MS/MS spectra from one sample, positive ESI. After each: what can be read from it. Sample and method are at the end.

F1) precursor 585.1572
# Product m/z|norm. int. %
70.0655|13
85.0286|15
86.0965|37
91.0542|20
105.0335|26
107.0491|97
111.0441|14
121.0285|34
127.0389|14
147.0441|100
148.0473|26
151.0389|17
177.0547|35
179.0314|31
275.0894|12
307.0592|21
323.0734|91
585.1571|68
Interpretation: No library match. No confident formula. Fragments with one fitting formula: 111.0441 C6H7O2+, 91.0542 C7H7+, 86.0965 C5H12N+, 85.0286 C4H5O2+, 70.0655 C4H8N+. Often a marker: 91.0542 (benzyl or tropylium); isomers are possible. It comes off at 3.1 min.

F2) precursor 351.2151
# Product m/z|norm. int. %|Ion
67.0545|1|C5H7+
81.0701|2|C6H9+
91.0543|3|C7H7+
93.0699|2|C7H9+
95.0857|2|C7H11+
105.0333|1|C7H5O+
107.0489|2|C7H7O+
107.0855|1|C8H11+
121.1009|1|C9H13+
127.0388|1|C6H7O3+
133.1011|1|C10H13+
147.0440|22|C9H7O2+
148.0472|2|
150.0912|2|
162.0549|2|
275.1748|1|
333.2022|2|
351.2142|100|C20H31O5+ (precursor)
Interpretation: Best ion formula, uncertain: C20H31O5+. This scan alone may not settle the call. Estimated probability 0.90. It comes off at 3.4 min.

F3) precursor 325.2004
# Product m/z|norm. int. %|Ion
69.0702|18|C5H9+
81.0700|18|C6H9+
95.0855|18|C7H11+
97.0648|29|C6H9O+
97.1012|17|C7H13+
109.0648|28|C7H9O+
115.0753|20|C6H11O2+
123.0803|18|C8H11O+
125.0961|20|C8H13O+
147.0439|21|C9H7O2+
163.0389|100|C9H7O3+
193.1221|15|C12H17O2+
239.0224|39|
257.0332|16|
271.1685|15|C18H23O2+ (3 H2O lost)
289.1790|47|C18H25O3+ (2 H2O lost)
307.1900|18|C18H27O4+ (H2O lost)
325.1984|23|C18H29O5+ (precursor)
Interpretation: C18H29O5+; most likely C18H28O5 as [M+H]+. No structure assigned. Estimated probability 0.73. It comes off at 3.2 min.

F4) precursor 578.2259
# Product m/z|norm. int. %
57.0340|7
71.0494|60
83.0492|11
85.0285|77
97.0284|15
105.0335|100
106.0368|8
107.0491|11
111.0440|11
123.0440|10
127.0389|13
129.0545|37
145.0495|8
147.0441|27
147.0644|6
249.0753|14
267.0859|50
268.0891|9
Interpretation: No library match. Formula candidates: C28H36NO12+ 0.09. Fragments with one fitting formula: 85.0285 C4H5O2+, 83.0492 C5H7O+, 71.0494 C4H7O+, 57.0340 C3H5O+. It comes off at 3.4 min.

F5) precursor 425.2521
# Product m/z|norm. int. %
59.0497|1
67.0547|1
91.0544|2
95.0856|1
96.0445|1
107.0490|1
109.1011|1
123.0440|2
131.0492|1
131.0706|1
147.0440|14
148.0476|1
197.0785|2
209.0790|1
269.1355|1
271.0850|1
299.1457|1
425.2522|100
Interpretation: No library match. Formula candidates: C21H38NaO7+ 0.08. Fragments with one fitting formula: 131.0706 C6H11O3+, 109.1011 C8H13+, 96.0445 C5H6NO+, 95.0856 C7H11+, 91.0544 C7H7+, 59.0497 C3H7O+. It comes off at 3.4 min.

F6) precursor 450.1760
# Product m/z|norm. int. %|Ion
97.0284|4|
107.0491|17|C7H7O+
147.0440|100|C9H7O2+
148.0473|9|
159.0441|5|C10H7O2+
253.0857|10|C16H13O3+
309.0961|14|C15H17O7+
Interpretation: Tentatively O=C(C=Cc1ccc(O)cc1)OC1C(Oc2ccccc2CO)OC(CO)C(O)C1O or a related isomer (C22H24O9, [M+NH4]+). Likely class: Cinnamic acids and derivatives. Estimated probability 0.50. It comes off at 2.9 min.

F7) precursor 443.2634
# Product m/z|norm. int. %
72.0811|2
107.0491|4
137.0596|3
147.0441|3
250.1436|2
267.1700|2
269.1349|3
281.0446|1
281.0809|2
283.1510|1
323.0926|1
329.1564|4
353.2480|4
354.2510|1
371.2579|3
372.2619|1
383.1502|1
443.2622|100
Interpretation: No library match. No confident formula. Fragments with one fitting formula: 72.0811 C4H10N+. It comes off at 3.4 min.

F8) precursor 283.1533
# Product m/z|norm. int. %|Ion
57.0340|7|C3H5O+
79.0544|9|C6H7+
81.0700|9|C6H9+
93.0699|18|C7H9+
95.0855|27|C7H11+
107.0490|9|C7H7O+
107.0855|17|C8H11+
119.0855|9|C9H11+
121.0283|12|C7H5O2+
121.1011|14|C9H13+
135.1167|55|C10H15+
145.1011|29|C11H13+
163.1117|91|C11H15O+
164.1151|10|
181.1222|16|C11H17O2+
227.1278|100|C12H19O4+ (C3H4O lost)
228.1310|14|
283.1531|29|C15H23O5+ (precursor)
Interpretation: C15H23O5+; most likely C15H22O5 as [M+H]+. No structure assigned. Estimated probability 0.80. It comes off at 3.0 min.

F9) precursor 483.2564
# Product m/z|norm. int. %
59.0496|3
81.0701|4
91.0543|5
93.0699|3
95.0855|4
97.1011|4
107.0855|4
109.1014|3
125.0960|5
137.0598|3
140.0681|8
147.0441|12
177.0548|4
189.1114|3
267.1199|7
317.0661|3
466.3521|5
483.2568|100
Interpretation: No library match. No confident formula. Fragments with one fitting formula: 109.1014 C8H13+, 107.0855 C8H11+, 97.1011 C7H13+, 95.0855 C7H11+, 93.0699 C7H9+, 91.0543 C7H7+, 81.0701 C6H9+, 59.0496 C3H7O+. Often a marker: 91.0543 (benzyl or tropylium); isomers are possible. It comes off at 3.8 min.

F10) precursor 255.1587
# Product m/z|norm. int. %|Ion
57.0340|30|C3H5O+
67.0546|41|C5H7+
69.0702|14|C5H9+
79.0544|35|C6H7+
81.0700|19|C6H9+
83.0493|11|C5H7O+
93.0699|53|C7H9+
97.0648|18|C6H9O+
97.1012|17|C7H13+
107.0855|41|C8H11+
112.0756|17|
121.1011|10|C9H13+
135.1167|100|C10H15+
136.1202|12|
145.1012|17|C11H13+
163.1117|13|C11H15O+ (C3H8O3 lost)
181.1222|18|C11H17O2+ (C3H6O2 lost)
255.1587|40|C14H23O4+ (precursor)
Interpretation: C14H23O4+; most likely C14H22O4 as [M+H]+. No structure assigned. Estimated probability 0.71. It comes off at 3.3 min.

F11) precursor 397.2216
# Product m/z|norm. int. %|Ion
67.0546|4|C5H7+
81.0700|5|C6H9+
91.0543|9|C7H7+
95.0854|7|C7H11+
105.0336|4|C7H5O+
107.0492|6|C7H7O+
107.0854|4|C8H11+
109.1012|4|C8H13+
125.0962|5|C8H13O+
131.0491|42|C9H7O+
132.0524|4|
137.0599|4|C8H9O2+
181.0836|7|
237.1097|4|
272.1275|4|
305.1744|5|C18H25O4+ (C3H8O3 lost)
379.2104|4|C21H31O6+ (H2O lost)
397.2196|100|C21H33O7+ (precursor)
Interpretation: Best ion formula, uncertain: C21H33O7+. Estimated probability 0.61. It comes off at 3.8 min.

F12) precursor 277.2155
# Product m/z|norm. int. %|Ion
67.0546|36|C5H7+
71.0858|26|C5H11+
79.0544|27|C6H7+
81.0700|39|C6H9+
93.0699|56|C7H9+
95.0855|29|C7H11+
107.0855|40|C8H11+
109.1012|25|C8H13+
121.1011|31|C9H13+
135.1167|40|C10H15+
149.1326|21|C11H17+
153.1273|22|C10H17O+
163.1117|43|C11H15O+
181.1222|38|C11H17O2+ (C7H12 lost)
191.1065|43|C12H15O2+ (C6H14 lost)
227.1278|84|
241.1432|29|
277.2157|100|C18H29O2+ (precursor)
Interpretation: The ion is C18H29O2+. Estimated probability 1.00. It comes off at 3.8 min.

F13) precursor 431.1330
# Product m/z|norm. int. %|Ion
69.0338|7|C4H5O+
81.0336|8|C5H5O+
85.0285|13|C4H5O2+
105.0334|8|C7H5O+
107.0490|13|C7H7O+
118.0862|40|
121.0284|100|C7H5O2+
122.0318|8|
123.0440|23|C7H7O2+
147.0440|72|C9H7O2+
148.0473|8|
149.0596|13|C9H9O2+
175.0390|61|C10H7O3+
177.0546|7|C10H9O3+
193.0494|14|C10H9O4+
241.0859|18|C15H13O3+
269.0804|10|C16H13O4+
397.2230|8|
Interpretation: Best ion formula, uncertain: C22H23O9+. Estimated probability 0.66. It comes off at 3.4 min.

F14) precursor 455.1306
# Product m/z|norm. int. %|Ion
91.0543|7|C7H7+
145.0284|16|C9H5O2+
177.0546|100|C10H9O3+
178.0580|11|
195.0652|3|
339.1077|5|C16H19O8+
455.1306|15|C22H24NaO9+ (precursor)
Interpretation: C22H24NaO9+; most likely C22H24O9 as [M+Na]+. No structure assigned. Estimated probability 0.86. It comes off at 2.9 min.

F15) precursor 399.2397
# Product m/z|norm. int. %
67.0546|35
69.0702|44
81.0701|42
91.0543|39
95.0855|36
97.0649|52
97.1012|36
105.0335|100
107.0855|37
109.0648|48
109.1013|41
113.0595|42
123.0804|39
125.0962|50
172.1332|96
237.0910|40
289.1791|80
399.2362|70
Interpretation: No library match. Formula candidates: C22H31N4O3+ 0.32. Fragments with one fitting formula: 125.0962 C8H13O+, 109.1013 C8H13+, 107.0855 C8H11+, 97.1012 C7H13+, 97.0649 C6H9O+, 95.0855 C7H11+, 91.0543 C7H7+, 81.0701 C6H9+, 69.0702 C5H9+, 67.0546 C5H7+. Often a marker: 91.0543 (benzyl or tropylium); isomers are possible. It comes off at 3.1 min.

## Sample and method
Source: Mus musculus
Instrument: Q Exactive
Method: C18 UHPLC, Q Exactive, positive mode
Material: feces
Strain: C57BL/6N
Dataset: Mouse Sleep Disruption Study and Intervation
